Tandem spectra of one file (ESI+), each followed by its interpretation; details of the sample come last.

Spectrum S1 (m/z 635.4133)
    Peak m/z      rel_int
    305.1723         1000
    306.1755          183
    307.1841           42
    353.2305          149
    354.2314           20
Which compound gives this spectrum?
Tentative composition C34H60NaO9+. Estimated probability 0.55. Eluted at 525 s.
Annotated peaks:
305.1723: C16H26NaO4+
353.2305: C18H34NaO5+

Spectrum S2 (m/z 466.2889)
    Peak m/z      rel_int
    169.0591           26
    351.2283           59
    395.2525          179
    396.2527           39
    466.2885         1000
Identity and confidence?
C22H41N3NaO6+; most likely C22H41N3O6 as [M+Na]+. No structure assigned. This scan alone may not settle the call. Estimated probability 0.89. Eluted at 624 s.
Annotated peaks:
169.0591: C5H10N2NaO3+
351.2283: C19H31N2O4+
395.2525: C19H36N2NaO5+ (C3H5NO lost)
466.2885: C22H41N3NaO6+ precursor

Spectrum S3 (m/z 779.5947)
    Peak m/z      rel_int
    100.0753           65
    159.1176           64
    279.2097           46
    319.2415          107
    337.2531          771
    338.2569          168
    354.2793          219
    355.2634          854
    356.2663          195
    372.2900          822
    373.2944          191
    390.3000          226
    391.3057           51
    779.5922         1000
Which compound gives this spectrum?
Tentative composition C48H79N2O6+. Another ion of the same compound would help confirm this. Estimated probability 0.74. Eluted at 517 s.
Annotated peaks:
100.0753: C5H10NO+
159.1176: C12H15+
319.2415: C24H31+
337.2531: C24H33O+
354.2793: C24H36NO+
355.2634: C24H35O2+
372.2900: C24H38NO2+
390.3000: C24H40NO3+
779.5922: C48H79N2O6+ precursor

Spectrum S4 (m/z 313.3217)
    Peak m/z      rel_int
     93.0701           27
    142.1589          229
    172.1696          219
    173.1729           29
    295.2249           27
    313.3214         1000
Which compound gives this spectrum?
C19H41N2O+; most likely C19H40N2O as [M+H]+. No structure assigned. Likely class: Carboxylic acids and derivatives. This scan alone may not settle the call. Estimated probability 0.87. Eluted at 625 s.
Annotated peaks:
93.0701: C7H9+
142.1589: C9H20N+
172.1696: C10H22NO+
313.3214: C19H41N2O+ precursor

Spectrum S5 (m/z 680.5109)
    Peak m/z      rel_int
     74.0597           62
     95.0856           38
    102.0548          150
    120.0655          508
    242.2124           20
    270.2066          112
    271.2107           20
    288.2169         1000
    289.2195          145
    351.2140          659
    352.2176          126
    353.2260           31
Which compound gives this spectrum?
By mass alone: 120.0655 C4H10NO3+, 102.0548 C4H8NO2+, 74.0597 C3H8NO+. Formula: undetermined. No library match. Eluted at 563 s.

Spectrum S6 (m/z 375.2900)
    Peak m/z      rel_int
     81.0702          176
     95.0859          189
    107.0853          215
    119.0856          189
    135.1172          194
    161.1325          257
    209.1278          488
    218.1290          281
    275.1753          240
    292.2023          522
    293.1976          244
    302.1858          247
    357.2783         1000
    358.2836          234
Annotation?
C24H39O3+; most likely C24H38O3 as [M+H]+. No structure assigned. Likely class: Steroids and steroid derivatives. Estimated probability 0.78. Eluted at 565 s.
Annotated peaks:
81.0702: C6H9+
95.0859: C7H11+
107.0853: C8H11+
119.0856: C9H11+
135.1172: C10H15+
161.1325: C12H17+
357.2783: C24H37O2+ (H2O lost)

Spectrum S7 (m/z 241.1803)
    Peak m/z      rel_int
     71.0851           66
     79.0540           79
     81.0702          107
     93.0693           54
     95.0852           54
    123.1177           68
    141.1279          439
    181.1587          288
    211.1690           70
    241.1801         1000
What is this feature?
C14H25O3+; most likely C14H24O3 as [M+H]+. No structure assigned. Estimated probability 0.82. Eluted at 560 s.
Annotated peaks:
71.0851: C5H11+
79.0540: C6H7+
81.0702: C6H9+
93.0693: C7H9+
95.0852: C7H11+
123.1177: C9H15+
141.1279: C9H17O+
181.1587: C12H21O+ (C2H4O2 lost)
211.1690: C13H23O2+ (CH2O lost)
241.1801: C14H25O3+ precursor
Structure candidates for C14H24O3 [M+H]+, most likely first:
CCCCCCCCC(=O)CC1CCC(=O)O1 (in silico) 0.19
something else 0.81

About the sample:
Organism: Burkholderia cenocepacia
Instrument: impact II
Run details: method: positive mode, impact II; strain: K56-2; genotype: wild type; medium: synthetic CF sputum medium (SCFM2)
Data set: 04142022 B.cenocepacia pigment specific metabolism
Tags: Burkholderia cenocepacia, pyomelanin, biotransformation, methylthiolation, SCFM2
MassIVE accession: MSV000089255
